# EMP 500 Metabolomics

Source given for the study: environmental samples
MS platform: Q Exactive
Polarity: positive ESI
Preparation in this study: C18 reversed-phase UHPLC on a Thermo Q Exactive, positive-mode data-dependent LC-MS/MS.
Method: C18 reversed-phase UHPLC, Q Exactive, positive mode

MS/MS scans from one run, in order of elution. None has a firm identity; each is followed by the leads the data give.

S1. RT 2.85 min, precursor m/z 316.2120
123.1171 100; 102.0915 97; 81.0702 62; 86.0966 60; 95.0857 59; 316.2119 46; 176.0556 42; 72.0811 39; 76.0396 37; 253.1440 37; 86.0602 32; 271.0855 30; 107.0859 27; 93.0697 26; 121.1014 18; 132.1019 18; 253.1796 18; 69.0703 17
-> Best ion formula, uncertain: C16H30NO5+. A better scan would help confirm this. Confidence 0.71.
Peak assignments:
69.0703 C5H9+
72.0811 C4H10N+
76.0396 C2H6NO2+
81.0702 C6H9+
86.0602 C4H8NO+
86.0966 C5H12N+
93.0697 C7H9+
95.0857 C7H11+
102.0915 C5H12NO+
107.0859 C8H11+
121.1014 C9H13+ (C7H17NO5 lost)
123.1171 C9H15+ (C7H15NO5 lost)
132.1019 C6H14NO2+ (C10H16O3 lost)
176.0556 C6H10NO5+ (C10H20 lost)
253.1440 C14H21O4+ (C2H9NO lost)
253.1796 C15H25O3+ (CH5NO2 lost)
316.2119 C16H30NO5+ (precursor)

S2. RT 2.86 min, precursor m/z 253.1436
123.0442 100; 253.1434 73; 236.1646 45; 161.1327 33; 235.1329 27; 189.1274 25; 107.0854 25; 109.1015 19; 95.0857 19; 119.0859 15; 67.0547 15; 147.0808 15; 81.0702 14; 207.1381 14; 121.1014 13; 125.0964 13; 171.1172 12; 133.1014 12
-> Ion C14H21O4+, likely [M+H]+ of C14H20O4; structure open. Confidence 0.79.
Peak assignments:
67.0547 C5H7+ (C9H14O4 lost)
81.0702 C6H9+ (C8H12O4 lost)
95.0857 C7H11+ (C7H10O4 lost)
107.0854 C8H11+ (C6H10O4 lost)
109.1015 C8H13+ (C6H8O4 lost)
119.0859 C9H11+ (C5H10O4 lost)
121.1014 C9H13+ (C5H8O4 lost)
123.0442 C7H7O2+ (C7H14O2 lost)
125.0964 C8H13O+ (C6H8O3 lost)
133.1014 C10H13+ (C4H8O4 lost)
147.0808 C10H11O+ (C4H10O3 lost)
161.1327 C12H17+ (C2H4O4 lost)
171.1172 C13H15+ (CH6O4 lost)
189.1274 C13H17O+ (CH2O2 + H2O lost)
207.1381 C13H19O2+ (CH2O2 lost)
235.1329 C14H19O3+ (H2O lost)
253.1434 C14H21O4+ (precursor)

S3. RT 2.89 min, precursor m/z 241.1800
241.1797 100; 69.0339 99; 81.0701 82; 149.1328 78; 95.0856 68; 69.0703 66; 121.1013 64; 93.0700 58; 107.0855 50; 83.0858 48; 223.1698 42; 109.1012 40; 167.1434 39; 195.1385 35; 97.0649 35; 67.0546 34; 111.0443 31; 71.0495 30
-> The ion is C14H25O3+. A better scan would help confirm this. Confidence 0.95.
Peak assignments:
67.0546 C5H7+ (C9H18O3 lost)
69.0339 C4H5O+ (C10H20O2 lost)
69.0703 C5H9+ (C9H16O3 lost)
71.0495 C4H7O+ (C10H18O2 lost)
81.0701 C6H9+ (C8H16O3 lost)
83.0858 C6H11+ (C8H14O3 lost)
93.0700 C7H9+ (C7H16O3 lost)
95.0856 C7H11+ (C7H14O3 lost)
97.0649 C6H9O+ (C8H16O2 lost)
107.0855 C8H11+ (C6H14O3 lost)
109.1012 C8H13+ (C6H12O3 lost)
111.0443 C6H7O2+ (C8H18O lost)
121.1013 C9H13+ (C5H12O3 lost)
149.1328 C11H17+ (C3H8O3 lost)
167.1434 C11H19O+ (C3H6O2 lost)
195.1385 C12H19O2+ (C2H6O lost)
223.1698 C14H23O2+ (H2O lost)
241.1797 C14H25O3+ (precursor)

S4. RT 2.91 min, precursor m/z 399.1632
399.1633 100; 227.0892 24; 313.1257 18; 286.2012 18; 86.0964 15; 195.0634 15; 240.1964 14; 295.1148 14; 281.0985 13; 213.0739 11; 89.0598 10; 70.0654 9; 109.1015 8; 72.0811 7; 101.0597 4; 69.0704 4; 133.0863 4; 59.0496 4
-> By mass alone: 133.0863 C6H13O3+, 109.1015 C8H13+, 89.0598 C4H9O2+, 86.0964 C5H12N+, 72.0811 C4H10N+, 70.0654 C4H8N+, 69.0704 C5H9+, 59.0496 C3H7O+. Commonly read as 133.0863 (polyethylene glycol unit), 89.0598 (polyethylene glycol unit), 86.0964 (leucine or isoleucine immonium), though other structures fit.

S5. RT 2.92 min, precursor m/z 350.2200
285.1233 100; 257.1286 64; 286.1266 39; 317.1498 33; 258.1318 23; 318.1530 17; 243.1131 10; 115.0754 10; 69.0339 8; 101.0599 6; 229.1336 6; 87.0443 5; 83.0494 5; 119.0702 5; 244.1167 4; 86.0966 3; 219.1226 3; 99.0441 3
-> By mass alone: 87.0443 C4H7O2+, 69.0339 C4H5O+.

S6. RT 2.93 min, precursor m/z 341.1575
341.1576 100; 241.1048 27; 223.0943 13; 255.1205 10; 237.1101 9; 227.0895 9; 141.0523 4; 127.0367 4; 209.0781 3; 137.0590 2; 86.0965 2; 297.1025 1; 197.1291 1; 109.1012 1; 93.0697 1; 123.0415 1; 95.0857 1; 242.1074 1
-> Ranked ion formulas (unconfirmed): C15H26NaO7+ (83% of fragment height). By mass alone: 86.0965 C5H12N+.

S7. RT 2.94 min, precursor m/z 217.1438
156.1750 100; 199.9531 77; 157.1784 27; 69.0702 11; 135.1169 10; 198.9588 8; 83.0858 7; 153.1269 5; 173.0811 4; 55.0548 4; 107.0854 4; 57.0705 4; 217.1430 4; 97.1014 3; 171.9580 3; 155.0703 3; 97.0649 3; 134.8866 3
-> The ion is C11H21O4+. A better scan would help confirm this. Some main peaks are unassigned, so the spectrum may be mixed.

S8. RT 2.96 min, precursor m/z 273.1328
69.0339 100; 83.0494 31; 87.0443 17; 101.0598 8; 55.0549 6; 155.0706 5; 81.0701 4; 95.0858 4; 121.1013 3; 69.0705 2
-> Ion C13H21O6+, likely [M+H]+ of C13H20O6; structure open. Confidence 0.75.
Candidates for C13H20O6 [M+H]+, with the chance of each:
CC1CCC(=O)OC(C)CC(=O)OC(C)CC(=O)O1 (in silico) 0.15
CC1CC(=O)OC(CCCC2OC(=O)CC(C)O2)O1 0.11
CCC1CC(=O)OC(C)CC(=O)OC(C)CC(=O)O1 0.05
C=C(C)C(=O)OCC(CO)(CO)COC(=O)C(=C)C 0.04
other 0.65
Peak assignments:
55.0549 C4H7+
69.0339 C4H5O+
81.0701 C6H9+ (C7H12O6 lost)
83.0494 C5H7O+ (C8H14O5 lost)
87.0443 C4H7O2+ (C9H14O4 lost)
101.0598 C5H9O2+ (C8H12O4 lost)
155.0706 C8H11O3+ (C5H10O3 lost)

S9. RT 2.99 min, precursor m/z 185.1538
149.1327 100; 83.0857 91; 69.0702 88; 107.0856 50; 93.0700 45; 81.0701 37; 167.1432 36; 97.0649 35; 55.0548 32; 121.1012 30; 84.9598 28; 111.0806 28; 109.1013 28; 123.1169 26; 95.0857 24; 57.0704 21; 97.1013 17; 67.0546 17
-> [M+H]+ of C11H20O2; probably delta-Undecalactone, CCCCCCC1CCCC(=O)O1 or a near isomer. Confidence 0.80.
Candidates, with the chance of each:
delta-Undecalactone, CCCCCCC1CCCC(=O)O1 as [M+H]+ 0.31
11-hydroxyundecanoic acid, O=C(O)CCCCCCCCCCO as [M+H-H2O]+ 0.06
CCCCCCC1(C)CCC(=O)O1 as [M+H]+ 0.04
other 0.59
Peak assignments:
55.0548 C4H7+ (C7H14O2 lost)
57.0704 C4H9+ (C7H12O2 lost)
67.0546 C5H7+ (C6H14O2 lost)
69.0702 C5H9+ (C6H12O2 lost)
81.0701 C6H9+ (C5H12O2 lost)
83.0857 C6H11+ (C5H10O2 lost)
93.0700 C7H9+ (C4H12O2 lost)
95.0857 C7H11+ (C4H10O2 lost)
97.0649 C6H9O+ (C5H12O lost)
97.1013 C7H13+ (C4H8O2 lost)
107.0856 C8H11+ (C3H10O2 lost)
109.1013 C8H13+ (C3H8O2 lost)
111.0806 C7H11O+ (C4H10O lost)
121.1012 C9H13+ (C2H8O2 lost)
123.1169 C9H15+ (C2H6O2 lost)
149.1327 C11H17+ (2 H2O lost)
167.1432 C11H19O+ (H2O lost)

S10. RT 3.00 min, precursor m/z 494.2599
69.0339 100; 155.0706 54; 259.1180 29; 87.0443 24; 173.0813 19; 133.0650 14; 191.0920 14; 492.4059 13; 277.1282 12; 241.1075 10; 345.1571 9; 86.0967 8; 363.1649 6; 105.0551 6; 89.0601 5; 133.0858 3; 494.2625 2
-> Ion C22H40NO11+, likely [M+NH4]+ of C22H36O11; structure open. Confidence 0.89.
Candidates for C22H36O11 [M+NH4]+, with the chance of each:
CCOC(=O)CC(C)OC(=O)CC(C)OC(=O)CC(C)OC(=O)CC(C)OC(=O)CC(C)O (in silico) 0.22
other 0.78
Peak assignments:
69.0339 C4H5O+
87.0443 C4H7O2+
89.0601 C4H9O2+
105.0551 C4H9O3+
133.0650 C9H9O+
155.0706 C8H11O3+
173.0813 C8H13O4+
191.0920 C8H15O5+
241.1075 C12H17O5+
259.1180 C12H19O6+
277.1282 C12H21O7+
363.1649 C16H27O9+ (C6H13NO2 lost)
494.2625 C22H40NO11+ (precursor)

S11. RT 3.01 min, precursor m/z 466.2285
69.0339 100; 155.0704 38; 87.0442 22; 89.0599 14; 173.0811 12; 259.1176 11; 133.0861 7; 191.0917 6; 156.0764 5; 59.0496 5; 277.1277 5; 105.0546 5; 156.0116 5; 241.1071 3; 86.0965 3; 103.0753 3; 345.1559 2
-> Tentatively CC(O)CC(=O)OC(C)CC(=O)OC(C)CC(=O)OC(C)CC(=O)OC(C)CC(=O)O (C20H32O11, [M+NH4]+). Class: Carboxylic acids and derivatives. Confidence 0.66.
Candidates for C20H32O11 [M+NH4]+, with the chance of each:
CC(O)CC(=O)OC(C)CC(=O)OC(C)CC(=O)OC(C)CC(=O)OC(C)CC(=O)O 0.66
other 0.34
Peak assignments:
59.0496 C3H7O+
69.0339 C4H5O+
87.0442 C4H7O2+
89.0599 C4H9O2+
105.0546 C4H9O3+
133.0861 C6H13O3+
155.0704 C8H11O3+
173.0811 C8H13O4+
191.0917 C8H15O5+
259.1176 C12H19O6+
277.1277 C12H21O7+ (C8H15NO4 lost)

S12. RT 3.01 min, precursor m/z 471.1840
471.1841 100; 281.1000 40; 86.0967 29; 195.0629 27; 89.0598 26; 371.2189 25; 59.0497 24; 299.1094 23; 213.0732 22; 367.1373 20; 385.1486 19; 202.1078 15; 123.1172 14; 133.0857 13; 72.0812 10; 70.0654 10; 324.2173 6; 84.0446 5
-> By mass alone: 123.1172 C9H15+, 89.0598 C4H9O2+, 86.0967 C5H12N+, 84.0446 C4H6NO+, 72.0812 C4H10N+, 70.0654 C4H8N+, 59.0497 C3H7O+. Commonly read as 89.0598 (polyethylene glycol unit), 86.0967 (leucine or isoleucine immonium), 70.0654 (proline immonium), though other structures fit.

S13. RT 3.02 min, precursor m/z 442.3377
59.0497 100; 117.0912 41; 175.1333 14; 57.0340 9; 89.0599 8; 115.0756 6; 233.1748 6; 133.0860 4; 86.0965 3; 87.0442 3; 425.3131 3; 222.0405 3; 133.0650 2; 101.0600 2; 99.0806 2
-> Likely PPG (7), CC(O)COC(C)COC(C)COC(C)COC(C)COC(C)COC(C)CO (C21H44O8, [M+NH4]+). Class: Organooxygen compounds. Confidence 0.85.
Candidates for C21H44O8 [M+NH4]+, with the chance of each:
PPG (7), CC(O)COC(C)COC(C)COC(C)COC(C)COC(C)COC(C)CO 0.85
CC(O)COCC(C)OCC(C)OCC(C)OCC(C)OCC(C)OCC(C)O 0.03
other 0.12
Peak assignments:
57.0340 C3H5O+
59.0497 C3H7O+
89.0599 C4H9O2+ (piece *COC(C)CO)
115.0756 C6H11O2+
117.0912 C6H13O2+
133.0860 C6H13O3+
175.1333 C9H19O3+
233.1748 C12H25O4+

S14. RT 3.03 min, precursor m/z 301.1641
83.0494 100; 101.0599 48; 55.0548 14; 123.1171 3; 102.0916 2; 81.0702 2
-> Best ion formula, uncertain: C15H25O6+. Confidence 0.66.
Candidates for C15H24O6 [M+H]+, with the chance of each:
4,8,12-triethyl-1,5,9-trioxacyclododecane-2,6,10-trione, CCC1CC(=O)OC(CC)CC(=O)OC(CC)CC(=O)O1 0.10
1,7,13-trioxacyclooctadecane-2,8,14-trione, O=C1CCCCOC(=O)CCCCOC(=O)CCCCO1 0.04
other 0.86
Peak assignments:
55.0548 C4H7+
83.0494 C5H7O+
101.0599 C5H9O2+

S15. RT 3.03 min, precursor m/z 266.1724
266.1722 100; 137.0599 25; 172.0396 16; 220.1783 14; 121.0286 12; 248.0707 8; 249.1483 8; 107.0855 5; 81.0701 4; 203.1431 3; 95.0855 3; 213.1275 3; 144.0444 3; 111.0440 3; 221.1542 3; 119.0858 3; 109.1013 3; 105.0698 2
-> The ion is C13H25NNaO3+. This ion alone may not settle the call.
